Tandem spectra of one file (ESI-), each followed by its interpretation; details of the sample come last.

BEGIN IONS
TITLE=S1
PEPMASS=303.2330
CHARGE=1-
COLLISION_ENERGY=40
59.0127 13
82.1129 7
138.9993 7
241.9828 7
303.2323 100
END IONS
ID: Tentative composition C20H31O2-. RT 11.4 min.

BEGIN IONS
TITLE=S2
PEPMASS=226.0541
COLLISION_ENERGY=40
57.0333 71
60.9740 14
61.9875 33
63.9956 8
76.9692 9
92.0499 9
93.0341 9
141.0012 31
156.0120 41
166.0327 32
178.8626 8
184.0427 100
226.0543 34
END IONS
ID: Tentative composition C10H12NO3S-. The call may need more than this one scan. RT 11.4 min.

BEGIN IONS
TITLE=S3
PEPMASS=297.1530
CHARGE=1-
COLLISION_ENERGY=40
61.9871 4
166.8983 4
183.0112 36 C8H7O3S-
184.0192 4
297.1527 100 precursor
END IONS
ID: Composition C16H25O3S-; not identified further. Class: Benzene and substituted derivatives. This scan alone may not settle the call. Estimated probability 0.98. RT 11.4 min.

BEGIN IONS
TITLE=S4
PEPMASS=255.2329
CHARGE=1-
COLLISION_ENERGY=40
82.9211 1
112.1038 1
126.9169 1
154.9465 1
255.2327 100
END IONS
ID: Tentative composition C16H31O2-. RT 11.4 min.

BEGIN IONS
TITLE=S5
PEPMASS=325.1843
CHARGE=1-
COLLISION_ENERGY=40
61.9872 2
86.0253 2
155.8796 1
163.0788 1
183.0114 43 C8H7O3S-
184.0192 3
197.0269 4 C9H9O3S-
301.8056 2
325.1843 100 precursor
END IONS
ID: Tentatively 4-dodecan-6-ylbenzenesulfonic acid, CCCCCCC(CCCCC)c1ccc(S(=O)(=O)O)cc1 or a related isomer (C18H30O3S, [M-H]-). Class: Benzene and substituted derivatives. Estimated probability 0.52. RT 11.4 min.
Ranked candidates for C18H30O3S [M-H]-: 4-dodecan-3-ylbenzenesulfonic acid, CCCCCCCCCC(CC)c1ccc(S(=O)(=O)O)cc1, p=30% | 4-dodecan-2-ylbenzenesulfonic acid, CCCCCCCCCCC(C)c1ccc(S(=O)(=O)O)cc1, p=9% | 4-dodecan-6-ylbenzenesulfonic acid, CCCCCCC(CCCCC)c1ccc(S(=O)(=O)O)cc1, p=3% | 4-(4,6,8-trimethylnonan-3-yl)benzenesulfonic acid, CCC(c1ccc(S(=O)(=O)O)cc1)C(C)CC(C)CC(C)C, p=3% | something else, p=55%

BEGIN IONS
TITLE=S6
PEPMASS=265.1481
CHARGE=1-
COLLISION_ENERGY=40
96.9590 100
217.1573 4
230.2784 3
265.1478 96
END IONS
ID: Tentative composition C12H25O4S-. RT 11.4 min.

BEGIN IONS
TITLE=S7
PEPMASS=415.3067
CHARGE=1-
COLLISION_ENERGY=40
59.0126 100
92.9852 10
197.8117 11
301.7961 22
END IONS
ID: Tentative composition C23H43O6-. RT 11.5 min.

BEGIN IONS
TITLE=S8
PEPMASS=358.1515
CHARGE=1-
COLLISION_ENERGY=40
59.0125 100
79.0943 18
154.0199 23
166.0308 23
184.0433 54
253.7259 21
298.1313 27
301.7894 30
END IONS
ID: Likely metal adduct ion. Estimated probability 0.59. RT 11.5 min.

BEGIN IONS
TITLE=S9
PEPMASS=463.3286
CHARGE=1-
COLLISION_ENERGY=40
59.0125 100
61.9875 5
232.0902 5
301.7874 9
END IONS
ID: Tentative composition C24H47O8-. This scan alone may not settle the call. RT 11.5 min.

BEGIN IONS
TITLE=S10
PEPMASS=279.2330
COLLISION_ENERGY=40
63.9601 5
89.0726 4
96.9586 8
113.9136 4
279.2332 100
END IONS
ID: Tentative composition C18H31O2-. RT 11.5 min.

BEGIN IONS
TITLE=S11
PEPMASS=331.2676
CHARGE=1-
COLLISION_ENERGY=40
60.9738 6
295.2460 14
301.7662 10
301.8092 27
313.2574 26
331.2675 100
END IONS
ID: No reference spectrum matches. Formula: undetermined. Mass differences fit H2O to 313.2574, 2 H2O to 295.2460. RT 11.5 min.

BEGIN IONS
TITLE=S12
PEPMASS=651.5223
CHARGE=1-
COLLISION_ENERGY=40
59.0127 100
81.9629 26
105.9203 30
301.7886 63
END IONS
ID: Likely inorganic or metal-containing ion. Estimated probability 0.65. RT 11.5 min.

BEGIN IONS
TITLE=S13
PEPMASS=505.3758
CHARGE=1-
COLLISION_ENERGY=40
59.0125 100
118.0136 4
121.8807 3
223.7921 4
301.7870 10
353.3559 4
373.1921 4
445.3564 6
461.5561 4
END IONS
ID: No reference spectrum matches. Tentative formulas, best first: C28H49N4O4- (53% of fragment height). RT 11.5 min.

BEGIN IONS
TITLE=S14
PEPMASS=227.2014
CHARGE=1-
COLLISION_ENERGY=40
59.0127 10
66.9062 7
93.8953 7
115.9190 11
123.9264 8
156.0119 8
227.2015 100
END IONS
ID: Tentative composition C14H27O2-. RT 11.5 min.

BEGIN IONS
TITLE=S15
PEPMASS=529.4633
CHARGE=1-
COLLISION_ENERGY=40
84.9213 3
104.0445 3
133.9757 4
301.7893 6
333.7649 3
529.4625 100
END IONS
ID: Tentative composition C35H61O3-. This scan alone may not settle the call. RT 11.5 min.

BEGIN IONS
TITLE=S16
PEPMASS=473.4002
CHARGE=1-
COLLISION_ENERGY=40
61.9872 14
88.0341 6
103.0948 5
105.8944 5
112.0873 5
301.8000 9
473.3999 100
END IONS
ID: Tentative composition C31H53O3-. This scan alone may not settle the call. RT 11.5 min.

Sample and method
Mass spectrometer: Thermo Q Exactive HF hybrid Orbitrap
Run details: run type: blank
Dataset: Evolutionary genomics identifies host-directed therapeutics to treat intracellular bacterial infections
